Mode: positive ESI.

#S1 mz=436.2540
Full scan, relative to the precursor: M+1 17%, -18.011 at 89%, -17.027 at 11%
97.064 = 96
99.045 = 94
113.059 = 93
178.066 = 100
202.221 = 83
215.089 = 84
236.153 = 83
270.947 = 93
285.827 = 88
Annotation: Ion formula probably C20H38NO9+. This ion alone may not settle the call. Some main peaks are unassigned, so the spectrum may be mixed. Retention time: 1773 s. CE 30.

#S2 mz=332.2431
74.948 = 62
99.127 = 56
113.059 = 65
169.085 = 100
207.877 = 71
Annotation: Ion formula probably C17H34NO5+. A better scan would help confirm this. Some main peaks are unassigned, so the spectrum may be mixed. The spectrum may be mixed. Retention time: 1774 s. CE 30.

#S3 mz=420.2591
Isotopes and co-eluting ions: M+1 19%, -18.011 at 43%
59.060 = 100
74.096 = 72 [C4H12N+]
75.009 = 57
88.112 = 88 [C5H14N+]
108.897 = 52
123.079 = 65 [C8H11O+]
Annotation: Ion formula probably C20H38NO8+. A better scan would help confirm this. (p = 0.71). Retention time: 1773 s. CE 30.

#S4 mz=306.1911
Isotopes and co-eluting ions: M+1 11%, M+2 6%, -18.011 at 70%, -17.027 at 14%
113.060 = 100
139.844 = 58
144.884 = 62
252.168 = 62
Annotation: Ion formula probably C14H28NO6+. A better scan would help confirm this. Some main peaks are unassigned, so the spectrum may be mixed. Retention time: 1773 s. CE 30.

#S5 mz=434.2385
59.061 = 44
74.097 = 100 [C4H12N+]
88.112 = 72 [C5H14N+]
97.065 = 64 [C6H9O+]
99.045 = 46 [C5H7O2+]
107.085 = 38 [C8H11+]
Annotation: Ion formula probably C20H36NO9+. A better scan would help confirm this. (p = 0.77) The spectrum may be mixed. Retention time: 1773 s. CE 30.

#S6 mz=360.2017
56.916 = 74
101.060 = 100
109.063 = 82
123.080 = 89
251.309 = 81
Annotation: Ion formula probably C17H30NO7+. A better scan would help confirm this. The spectrum may be mixed. Retention time: 1772 s. CE 30.

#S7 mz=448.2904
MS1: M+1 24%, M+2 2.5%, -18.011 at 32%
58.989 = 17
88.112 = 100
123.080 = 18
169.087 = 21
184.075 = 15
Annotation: Candidate ion formulas, none certain: C22H42NO8+ (score 0.75, explains 67%). Assuming C22H42NO8+: fragment formulas: 184.075 C12H10NO+, 169.087 C9H13O3+, 123.080 C8H11O+. Retention time: 1773 s. CE 30.

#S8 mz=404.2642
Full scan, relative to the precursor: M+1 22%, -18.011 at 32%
88.112 = 100 [C5H14N+]
97.064 = 55 [C6H9O+]
169.088 = 43 [C12H11N+•]
360.312 = 44
Annotation: Ion formula probably C20H38NO7+. A better scan would help confirm this. (p = 0.88). Retention time: 1773 s. CE 30.

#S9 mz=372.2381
63.029 = 32
74.097 = 43 [C4H12N+]
88.112 = 100 [C5H14N+]
129.140 = 30
Annotation: Ion formula probably C19H34NO6+. This ion alone may not settle the call. (p = 0.67) The spectrum may be mixed. Retention time: 1773 s. CE 30.

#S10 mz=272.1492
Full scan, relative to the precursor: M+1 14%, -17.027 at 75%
111.044 = 82 [C6H7O2+ (loss of C7H15NO3)]
167.107 = 100 [C10H15O2+ (loss of C3H7NO3)]
209.117 = 45 [C12H17O3+ (loss of CH5NO2)]
255.122 = 57 [C13H19O5+ (loss of NH3)]
Annotation: Ion formula probably C13H22NO5+. (p = 0.83). Retention time: 1772 s. CE 30.

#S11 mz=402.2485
88.112 = 100 [C5H14N+]
97.064 = 39 [C6H9O+]
155.181 = 37
169.086 = 37 [C9H13O3+]
Annotation: Ion formula probably C20H36NO7+. (p = 0.53) The spectrum may be mixed. Retention time: 1773 s. CE 30.

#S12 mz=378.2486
57.033 = 73 [C3H5O+]
59.060 = 47
69.070 = 41 [C5H9+]
71.049 = 48 [C4H7O+]
73.065 = 56 [C4H9O+]
74.997 = 62
97.064 = 97 [C6H9O+]
99.044 = 100 [C5H7O2+]
101.059 = 46 [C5H9O2+]
113.060 = 78 [C6H9O2+]
260.751 = 41
Annotation: Composition C18H36NO7+; not identified further. A better scan would help confirm this. (p = 0.94) The spectrum may be mixed. Retention time: 1773 s. CE 30.

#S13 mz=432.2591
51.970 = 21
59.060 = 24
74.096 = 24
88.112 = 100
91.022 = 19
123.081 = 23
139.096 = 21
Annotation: Low-mass fragments fit 88.112 C5H14N+, 74.096 C4H12N+, 59.060 C2H7N2+. The spectrum may be mixed. Retention time: 1773 s. CE 30.

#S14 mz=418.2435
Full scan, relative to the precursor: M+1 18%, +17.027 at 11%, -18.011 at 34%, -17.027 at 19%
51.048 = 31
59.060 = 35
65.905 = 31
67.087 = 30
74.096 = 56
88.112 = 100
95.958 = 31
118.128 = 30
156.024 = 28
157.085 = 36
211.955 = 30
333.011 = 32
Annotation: Ion formula probably C20H36NO8+. A better scan would help confirm this. Some main peaks are unassigned, so the spectrum may be mixed. Retention time: 1773 s. CE 30.

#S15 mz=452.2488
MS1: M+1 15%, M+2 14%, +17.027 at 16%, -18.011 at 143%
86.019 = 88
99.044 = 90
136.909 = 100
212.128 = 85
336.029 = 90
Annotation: Ion formula probably C20H38NO10+. This ion alone may not settle the call. Some main peaks are unassigned, so the spectrum may be mixed. Retention time: 1772 s. CE 30.

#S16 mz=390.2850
73.876 = 28
74.096 = 38 [C4H12N+]
88.112 = 100 [C5H14N+]
97.065 = 35 [C6H9O+]
149.023 = 52 [C8H5O3+]
169.085 = 42 [C9H13O3+]
170.820 = 37
180.174 = 30 [C12H22N+]
Annotation: Ion formula probably C20H40NO6+. (p = 0.55) The spectrum may be mixed. Retention time: 1774 s. CE 30.

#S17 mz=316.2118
82.990 = 50
98.975 = 51
102.092 = 56 [C5H12NO+]
111.044 = 100 [C6H7O2+]
239.132 = 54
Annotation: Ion formula probably C16H30NO5+. (p = 0.88) The spectrum may be mixed. Retention time: 1773 s. CE 30.

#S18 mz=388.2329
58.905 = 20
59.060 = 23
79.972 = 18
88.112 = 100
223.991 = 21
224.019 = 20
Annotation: Ion formula probably C19H34NO7+. A better scan would help confirm this. Some main peaks are unassigned, so the spectrum may be mixed. The spectrum may be mixed. Retention time: 1772 s. CE 30.

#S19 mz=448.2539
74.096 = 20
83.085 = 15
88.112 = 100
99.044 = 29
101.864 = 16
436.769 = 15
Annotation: Low-mass fragments fit 99.044 C5H7O2+, 88.112 C5H14N+, 83.085 C6H11+, 74.096 C4H12N+. The spectrum may be mixed. Retention time: 1772 s. CE 30.

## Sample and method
Species: Caenorhabditis elegans
Instrument: Thermo Orbitrap ID-X Tribrid
This injection: genotype: osm-8(dr170) mutant; method: positive mode lipidomics, C18; medium: NGM plates with OP50, 51 mM NaCl; material: whole worms (day 1 adults); time: day 1 adult; sample source: C.Elegans tissue
Title: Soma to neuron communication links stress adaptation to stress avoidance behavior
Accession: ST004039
